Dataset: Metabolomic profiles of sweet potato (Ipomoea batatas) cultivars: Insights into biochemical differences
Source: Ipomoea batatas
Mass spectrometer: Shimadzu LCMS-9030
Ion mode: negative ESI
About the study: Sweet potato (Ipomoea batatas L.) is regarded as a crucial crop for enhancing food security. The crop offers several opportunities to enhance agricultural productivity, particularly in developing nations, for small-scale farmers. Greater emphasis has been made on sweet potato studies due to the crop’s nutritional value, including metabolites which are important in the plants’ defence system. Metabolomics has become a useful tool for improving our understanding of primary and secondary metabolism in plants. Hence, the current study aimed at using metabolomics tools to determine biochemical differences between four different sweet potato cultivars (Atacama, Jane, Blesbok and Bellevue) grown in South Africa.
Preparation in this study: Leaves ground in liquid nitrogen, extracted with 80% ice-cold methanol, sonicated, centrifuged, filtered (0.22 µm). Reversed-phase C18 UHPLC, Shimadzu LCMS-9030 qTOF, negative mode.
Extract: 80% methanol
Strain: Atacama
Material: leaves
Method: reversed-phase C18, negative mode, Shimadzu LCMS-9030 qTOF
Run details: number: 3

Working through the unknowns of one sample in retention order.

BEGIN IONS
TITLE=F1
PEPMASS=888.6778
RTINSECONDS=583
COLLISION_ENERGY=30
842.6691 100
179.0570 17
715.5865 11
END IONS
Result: Probably HexCer 42:1;O4, C48H93NO10, as [M+HCOO]-. Confidence 0.81.
Peaks: m/z 842.6691 C48H92NO10- (CH2O2 lost)

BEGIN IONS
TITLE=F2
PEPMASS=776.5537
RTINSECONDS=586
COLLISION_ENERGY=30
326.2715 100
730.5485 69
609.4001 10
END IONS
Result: The ion is C41H78NO12-. Confidence 0.91.
Peaks: m/z 326.2715 C19H36NO3- | m/z 730.5485 C40H76NO10- (CH2O2 lost)

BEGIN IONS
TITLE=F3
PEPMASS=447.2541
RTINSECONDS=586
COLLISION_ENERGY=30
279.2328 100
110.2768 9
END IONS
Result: [M-H]- of C22H41O7P; a weak lead is CCCCCC=CCC=CCCCCCCCC(=O)OCC(O)COP(=O)(O)OC or something close to it. A better scan would help confirm this. Confidence 0.51.
Peaks: m/z 279.2328 C18H31O2-
Structure candidates for C22H41O7P [M-H]-, most likely first: CCCCCC=CCC=CCCCCCCCC(=O)OCC(O)COP(=O)(O)OC, p=51% | CCCCCC=CCC=CCCCCCCCC(=O)OC(CO)COP(=O)(O)OC (in silico), p=5% | not listed, p=44%

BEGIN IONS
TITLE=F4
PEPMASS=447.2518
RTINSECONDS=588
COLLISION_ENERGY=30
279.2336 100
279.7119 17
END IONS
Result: [M-H]- of C22H41O7P; a weak lead is CCCCCC=CCC=CCCCCCCCC(=O)OCC(O)COP(=O)(O)OC or something close to it. A better scan would help confirm this. Confidence 0.51.
Peaks: m/z 279.2336 C18H31O2-
Structure candidates for C22H41O7P [M-H]-, most likely first: CCCCCC=CCC=CCCCCCCCC(=O)OCC(O)COP(=O)(O)OC, p=51% | CCCCCC=CCC=CCCCCCCCC(=O)OC(CO)COP(=O)(O)OC (in silico), p=5% | not listed, p=44%

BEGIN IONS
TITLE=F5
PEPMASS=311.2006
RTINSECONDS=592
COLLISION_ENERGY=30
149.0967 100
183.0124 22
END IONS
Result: C21H27O2-; most likely C21H28O2 as [M-H]-. No structure assigned. Confidence 0.78.
Peaks: m/z 149.0967 C10H13O-
Structure candidates for C21H28O2 [M-H]-, most likely first: 2-[(3,5-diethyl-2-hydroxyphenyl)methyl]-4,6-diethylphenol, CCc1cc(CC)c(O)c(Cc2cc(CC)cc(CC)c2O)c1, p=10% | Cc1cc(Cc2cc(C)c(C(C)C)cc2O)c(O)cc1C(C)C, p=7% | 2-tert-butyl-6-[(3-tert-butyl-2-hydroxyphenyl)methyl]phenol, CC(C)(C)c1cccc(Cc2cccc(C(C)(C)C)c2O)c1O, p=6% | 4-tert-butyl-2-[(5-tert-butyl-2-hydroxyphenyl)methyl]phenol, CC(C)(C)c1ccc(O)c(Cc2cc(C(C)(C)C)ccc2O)c1, p=6% | not listed, p=71%

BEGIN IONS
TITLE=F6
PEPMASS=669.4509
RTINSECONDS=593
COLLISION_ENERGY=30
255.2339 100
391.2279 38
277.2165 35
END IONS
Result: The ion is C37H66O8P-. Likely class: Glycerophospholipids. Confidence 1.00.
Peaks: m/z 255.2339 C16H31O2- | m/z 277.2165 C18H29O2-

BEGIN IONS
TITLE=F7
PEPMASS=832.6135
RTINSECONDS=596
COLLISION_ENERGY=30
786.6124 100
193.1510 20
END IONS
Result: Probably HexCer 38:1;O4, C44H85NO10, as [M+HCOO]-. A better scan would help confirm this. Confidence 0.75.
Peaks: m/z 786.6124 C44H84NO10- (CH2O2 lost)

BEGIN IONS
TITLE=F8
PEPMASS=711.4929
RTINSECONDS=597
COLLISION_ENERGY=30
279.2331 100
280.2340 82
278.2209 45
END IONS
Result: Tentative composition C40H70O8P-. What was isolated is the M+2 isotope of that ion.

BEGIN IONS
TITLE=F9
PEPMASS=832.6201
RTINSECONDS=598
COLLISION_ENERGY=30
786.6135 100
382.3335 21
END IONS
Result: The ion is C45H86NO12-.

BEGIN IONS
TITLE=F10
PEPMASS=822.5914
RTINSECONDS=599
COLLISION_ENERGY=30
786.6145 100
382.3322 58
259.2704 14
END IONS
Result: Tentative composition C44H85ClNO10-. Another ion of the same compound would help confirm this.

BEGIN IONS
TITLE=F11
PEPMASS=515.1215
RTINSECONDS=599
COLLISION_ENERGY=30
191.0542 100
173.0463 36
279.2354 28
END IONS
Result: The ion is C25H23O12-. A better scan would help confirm this. Much of the strong signal is not assigned to this ion.

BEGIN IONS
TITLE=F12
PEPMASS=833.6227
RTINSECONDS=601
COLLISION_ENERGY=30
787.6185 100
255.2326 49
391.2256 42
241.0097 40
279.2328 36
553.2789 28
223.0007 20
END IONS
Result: Tentative composition C45H86NO12-. What was isolated is the M+1 isotope of that ion. Confidence 0.73. The spectrum may be mixed.

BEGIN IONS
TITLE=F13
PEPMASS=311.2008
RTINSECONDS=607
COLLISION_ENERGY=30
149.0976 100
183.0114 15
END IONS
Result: C21H27O2-; most likely C21H28O2 as [M-H]-. No structure assigned. Confidence 0.78.
Peaks: m/z 149.0976 C10H13O-
Structure candidates for C21H28O2 [M-H]-, most likely first: 2-[(3,5-diethyl-2-hydroxyphenyl)methyl]-4,6-diethylphenol, CCc1cc(CC)c(O)c(Cc2cc(CC)cc(CC)c2O)c1, p=10% | Cc1cc(Cc2cc(C)c(C(C)C)cc2O)c(O)cc1C(C)C, p=7% | 2-tert-butyl-6-[(3-tert-butyl-2-hydroxyphenyl)methyl]phenol, CC(C)(C)c1cccc(Cc2cccc(C(C)(C)C)c2O)c1O, p=6% | 4-tert-butyl-2-[(5-tert-butyl-2-hydroxyphenyl)methyl]phenol, CC(C)(C)c1ccc(O)c(Cc2cc(C(C)(C)C)ccc2O)c1, p=6% | not listed, p=71%

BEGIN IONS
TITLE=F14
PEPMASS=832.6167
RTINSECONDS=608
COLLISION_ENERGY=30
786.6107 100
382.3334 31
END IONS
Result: The ion is C45H86NO12-. Confidence 1.00.
Peaks: m/z 382.3334 C23H44NO3- | m/z 786.6107 C44H84NO10- (CH2O2 lost)

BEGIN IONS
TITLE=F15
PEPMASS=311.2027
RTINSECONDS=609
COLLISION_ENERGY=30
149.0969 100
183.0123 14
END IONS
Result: C21H27O2-; most likely C21H28O2 as [M-H]-. No structure assigned. Confidence 0.78.
Peaks: m/z 149.0969 C10H13O-
Structure candidates for C21H28O2 [M-H]-, most likely first: 2-[(3,5-diethyl-2-hydroxyphenyl)methyl]-4,6-diethylphenol, CCc1cc(CC)c(O)c(Cc2cc(CC)cc(CC)c2O)c1, p=10% | Cc1cc(Cc2cc(C)c(C(C)C)cc2O)c(O)cc1C(C)C, p=7% | 2-tert-butyl-6-[(3-tert-butyl-2-hydroxyphenyl)methyl]phenol, CC(C)(C)c1cccc(Cc2cccc(C(C)(C)C)c2O)c1O, p=6% | 4-tert-butyl-2-[(5-tert-butyl-2-hydroxyphenyl)methyl]phenol, CC(C)(C)c1ccc(O)c(Cc2cc(C(C)(C)C)ccc2O)c1, p=6% | not listed, p=71%

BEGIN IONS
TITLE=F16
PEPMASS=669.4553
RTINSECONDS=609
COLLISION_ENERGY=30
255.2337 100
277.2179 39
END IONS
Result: C37H66O8P-; most likely C37H67O8P as [M-H]-. No structure assigned. A better scan would help confirm this. Confidence 0.77.
Peaks: m/z 255.2337 C16H31O2- | m/z 277.2179 C18H29O2-

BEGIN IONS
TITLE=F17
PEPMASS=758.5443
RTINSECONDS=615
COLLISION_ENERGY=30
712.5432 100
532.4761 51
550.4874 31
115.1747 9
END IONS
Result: The ion is C41H76NO11-. Another ion of the same compound would help confirm this.

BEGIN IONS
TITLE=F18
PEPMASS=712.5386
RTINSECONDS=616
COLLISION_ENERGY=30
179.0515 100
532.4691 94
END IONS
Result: The ion is C40H74NO9-. A better scan would help confirm this.

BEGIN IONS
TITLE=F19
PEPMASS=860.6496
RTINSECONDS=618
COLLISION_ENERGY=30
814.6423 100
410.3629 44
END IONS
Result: The ion is C47H90NO12-. Confidence 1.00.
Peaks: m/z 410.3629 C25H48NO3- | m/z 814.6423 C46H88NO10- (CH2O2 lost)

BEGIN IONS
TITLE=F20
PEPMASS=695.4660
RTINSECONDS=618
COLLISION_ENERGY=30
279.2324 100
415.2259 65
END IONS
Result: The ion is C39H68O8P-. Confidence 0.99.
Peaks: m/z 279.2324 C18H31O2- | m/z 415.2259 C21H36O6P-

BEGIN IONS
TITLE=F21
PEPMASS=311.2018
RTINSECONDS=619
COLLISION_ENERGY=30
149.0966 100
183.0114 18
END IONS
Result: C21H27O2-; most likely C21H28O2 as [M-H]-. No structure assigned. Confidence 0.78.
Peaks: m/z 149.0966 C10H13O-
Structure candidates for C21H28O2 [M-H]-, most likely first: 2-[(3,5-diethyl-2-hydroxyphenyl)methyl]-4,6-diethylphenol, CCc1cc(CC)c(O)c(Cc2cc(CC)cc(CC)c2O)c1, p=10% | Cc1cc(Cc2cc(C)c(C(C)C)cc2O)c(O)cc1C(C)C, p=7% | 2-tert-butyl-6-[(3-tert-butyl-2-hydroxyphenyl)methyl]phenol, CC(C)(C)c1cccc(Cc2cccc(C(C)(C)C)c2O)c1O, p=6% | 4-tert-butyl-2-[(5-tert-butyl-2-hydroxyphenyl)methyl]phenol, CC(C)(C)c1ccc(O)c(Cc2cc(C(C)(C)C)ccc2O)c1, p=6% | not listed, p=71%

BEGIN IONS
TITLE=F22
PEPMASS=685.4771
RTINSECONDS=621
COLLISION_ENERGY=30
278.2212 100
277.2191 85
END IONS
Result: Tentative composition C38H68O8P-. What was isolated is the M+2 isotope of that ion.

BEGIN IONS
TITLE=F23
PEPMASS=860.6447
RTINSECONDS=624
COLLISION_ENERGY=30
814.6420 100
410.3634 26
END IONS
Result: The ion is C47H90NO12-. Confidence 1.00.
Peaks: m/z 410.3634 C25H48NO3- | m/z 814.6420 C46H88NO10- (CH2O2 lost)

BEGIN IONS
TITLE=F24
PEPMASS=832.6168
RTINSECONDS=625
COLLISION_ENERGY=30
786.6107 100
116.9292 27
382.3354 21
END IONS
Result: The ion is C45H86NO12-. Likely class: Fatty Acyls. Confidence 1.00.
Peaks: m/z 786.6107 C44H84NO10- (CH2O2 lost)

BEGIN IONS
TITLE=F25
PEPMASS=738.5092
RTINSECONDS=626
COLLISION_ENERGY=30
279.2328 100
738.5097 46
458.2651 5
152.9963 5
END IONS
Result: C41H73NO8P-; most likely C41H74NO8P as [M-H]-. No structure assigned. Likely class: Glycerophospholipids. Confidence 1.00.
Peaks: m/z 152.9963 C3H6O5P- | m/z 279.2328 C18H31O2- | m/z 458.2651 C23H41NO6P- | m/z 738.5097 C41H73NO8P- precursor
Structure candidates for C41H74NO8P [M-H]-, most likely first: LNAPE 18:2/N-18:2, CCCCCC=CCC=CCCCCCCCC(=O)NCCOP(=O)(O)OCC(O)COC(=O)CCCCCCCC=CCC=CCCCCC, p=30% | not listed, p=70%

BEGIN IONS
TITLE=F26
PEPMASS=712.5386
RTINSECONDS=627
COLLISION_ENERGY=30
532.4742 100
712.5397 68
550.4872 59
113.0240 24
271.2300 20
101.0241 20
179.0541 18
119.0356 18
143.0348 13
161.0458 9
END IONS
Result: A weak lead: HexCer 34:2;O3, C40H75NO9, [M-H]-. Confidence 0.56.
Peaks: m/z 101.0241 C4H5O3- | m/z 113.0240 C5H5O3- | m/z 119.0356 C4H7O4- | m/z 143.0348 C6H7O4- | m/z 161.0458 C6H9O5- | m/z 271.2300 C19H29N-• | m/z 532.4742 C34H62NO3- | m/z 712.5397 C40H74NO9- precursor

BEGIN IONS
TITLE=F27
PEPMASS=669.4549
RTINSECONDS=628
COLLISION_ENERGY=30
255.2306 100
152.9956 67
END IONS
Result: The ion is C37H66O8P-. A better scan would help confirm this.

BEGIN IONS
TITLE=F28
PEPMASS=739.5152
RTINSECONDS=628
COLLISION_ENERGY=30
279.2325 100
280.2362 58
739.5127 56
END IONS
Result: [M-H]- of C41H74NO8P; a weak lead is CCCC=CCC=CCCCCCCCC(=O)NCCOP(=O)(O)OCC(O)COC(=O)CCCCCCCCCC=CCC=CCCCCC or something close to it. What was isolated is the M+1 isotope of that ion. Confidence 0.51.

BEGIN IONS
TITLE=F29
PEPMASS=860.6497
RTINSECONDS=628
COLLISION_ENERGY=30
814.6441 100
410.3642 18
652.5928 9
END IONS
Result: The ion is C47H90NO12-. Likely class: Sphingolipids. Confidence 0.97.
Peaks: m/z 410.3642 C25H48NO3- | m/z 814.6441 C46H88NO10- (CH2O2 lost)

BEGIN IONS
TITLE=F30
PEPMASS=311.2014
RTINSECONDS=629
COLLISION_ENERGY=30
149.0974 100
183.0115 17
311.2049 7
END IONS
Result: C21H27O2-; most likely C21H28O2 as [M-H]-. No structure assigned. Likely class: Benzene and substituted derivatives. Confidence 0.78.
Peaks: m/z 149.0974 C10H13O- | m/z 311.2049 C21H27O2- precursor
Structure candidates for C21H28O2 [M-H]-, most likely first: 2-[(3,5-diethyl-2-hydroxyphenyl)methyl]-4,6-diethylphenol, CCc1cc(CC)c(O)c(Cc2cc(CC)cc(CC)c2O)c1, p=10% | Cc1cc(Cc2cc(C)c(C(C)C)cc2O)c(O)cc1C(C)C, p=7% | 2-tert-butyl-6-[(3-tert-butyl-2-hydroxyphenyl)methyl]phenol, CC(C)(C)c1cccc(Cc2cccc(C(C)(C)C)c2O)c1O, p=6% | 4-tert-butyl-2-[(5-tert-butyl-2-hydroxyphenyl)methyl]phenol, CC(C)(C)c1ccc(O)c(Cc2cc(C(C)(C)C)ccc2O)c1, p=6% | not listed, p=71%
